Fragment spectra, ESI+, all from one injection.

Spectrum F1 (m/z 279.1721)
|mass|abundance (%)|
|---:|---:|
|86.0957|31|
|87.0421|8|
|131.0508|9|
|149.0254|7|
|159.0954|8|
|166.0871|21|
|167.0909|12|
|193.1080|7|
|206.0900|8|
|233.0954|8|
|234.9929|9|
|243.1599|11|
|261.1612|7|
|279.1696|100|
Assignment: The ion is C15H23N2O3+. This scan alone may not settle the call. Retention 152 s.

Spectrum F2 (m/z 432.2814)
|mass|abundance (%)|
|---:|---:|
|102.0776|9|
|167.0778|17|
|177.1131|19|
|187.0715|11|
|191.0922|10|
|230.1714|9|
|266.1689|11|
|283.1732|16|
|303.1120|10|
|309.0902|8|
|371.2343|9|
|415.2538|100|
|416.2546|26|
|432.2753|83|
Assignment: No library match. No confident formula. Losses from the precursor: NH3 to 415.2538. Retention 152 s.

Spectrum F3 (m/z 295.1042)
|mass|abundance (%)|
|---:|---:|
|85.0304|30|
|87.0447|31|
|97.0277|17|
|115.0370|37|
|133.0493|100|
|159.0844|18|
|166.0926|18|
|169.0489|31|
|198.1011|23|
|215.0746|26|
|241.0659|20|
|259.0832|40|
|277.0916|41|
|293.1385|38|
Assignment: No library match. No confident formula. Losses from the precursor: 2 H2O to 259.0832. By mass alone: 87.0447 C4H7O2+. Retention 153 s.

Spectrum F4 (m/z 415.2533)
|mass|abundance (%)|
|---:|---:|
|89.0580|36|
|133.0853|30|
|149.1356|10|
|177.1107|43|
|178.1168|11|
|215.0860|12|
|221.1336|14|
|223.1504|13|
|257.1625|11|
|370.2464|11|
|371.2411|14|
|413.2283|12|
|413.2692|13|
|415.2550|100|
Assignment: The ion is C18H39O10+. This scan alone may not settle the call. Retention 153 s.

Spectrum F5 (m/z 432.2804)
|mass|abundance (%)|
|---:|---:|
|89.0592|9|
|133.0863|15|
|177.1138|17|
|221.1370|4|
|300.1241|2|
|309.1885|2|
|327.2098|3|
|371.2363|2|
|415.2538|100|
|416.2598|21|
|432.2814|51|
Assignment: Likely Nonaethylene glycol, OCCOCCOCCOCCOCCOCCOCCOCCOCCO (C18H38O10, [M+NH4]+). (p = 0.85). Retention 154 s.
Structure candidates for C18H38O10 [M+NH4]+, most likely first: Nonaethylene glycol, OCCOCCOCCOCCOCCOCCOCCOCCOCCO 0.85; something else 0.15
Peak assignments: m/z 432.2814 C18H42NO10+ precursor; m/z 415.2538 C18H39O10+ (loss of NH3); m/z 221.1370 C10H21O5+ (piece *CCOCCOCCOCCOCCO); m/z 133.0863 C6H13O3+ (piece *CCOCCOCCO); m/z 89.0592 C4H9O2+ (piece *CCOCCO)

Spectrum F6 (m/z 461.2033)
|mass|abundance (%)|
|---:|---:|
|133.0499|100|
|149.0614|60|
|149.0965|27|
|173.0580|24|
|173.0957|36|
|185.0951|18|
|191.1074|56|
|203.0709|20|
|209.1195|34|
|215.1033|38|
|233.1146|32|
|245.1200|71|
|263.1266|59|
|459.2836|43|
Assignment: [M+H]+ of C21H32O11; probably CC(CCc1ccc(O)cc1)OC1OC(COC2OCC(O)(CO)C2O)C(O)C(O)C1O or a near isomer. Retention 154 s.

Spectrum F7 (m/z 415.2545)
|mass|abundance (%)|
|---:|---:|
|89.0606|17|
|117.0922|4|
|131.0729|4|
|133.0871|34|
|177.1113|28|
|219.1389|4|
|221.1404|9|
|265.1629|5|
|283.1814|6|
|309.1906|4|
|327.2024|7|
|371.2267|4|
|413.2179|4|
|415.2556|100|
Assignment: The ion is C18H39O10+. This scan alone may not settle the call. (p = 0.97). Retention 154 s.
Peak assignments: m/z 415.2556 C18H39O10+ precursor; m/z 371.2267 C16H35O9+ (loss of C2H4O); m/z 327.2024 C14H31O8+ (loss of C4H8O2); m/z 309.1906 C14H29O7+; m/z 265.1629 C12H25O6+; m/z 219.1389 C14H19O2+; m/z 177.1113 C8H17O4+; m/z 89.0606 C4H9O2+

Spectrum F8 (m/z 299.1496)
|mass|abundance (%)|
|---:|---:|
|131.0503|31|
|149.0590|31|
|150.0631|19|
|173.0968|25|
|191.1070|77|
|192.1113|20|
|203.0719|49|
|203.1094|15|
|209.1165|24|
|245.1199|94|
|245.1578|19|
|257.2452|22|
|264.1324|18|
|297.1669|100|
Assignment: Ion formula probably C15H23O6+. This scan alone may not settle the call. Retention 154 s.

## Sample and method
Sample origin: Homo sapiens
Instrument: maXis
Preparation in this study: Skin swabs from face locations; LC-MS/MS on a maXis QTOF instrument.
Time: day 1, 0 hours after first use
Treatment: Colgate facial cleanser
Material: facial skin swab
Project: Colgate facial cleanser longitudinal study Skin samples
Tags: Facial cleanser, skin, temporal
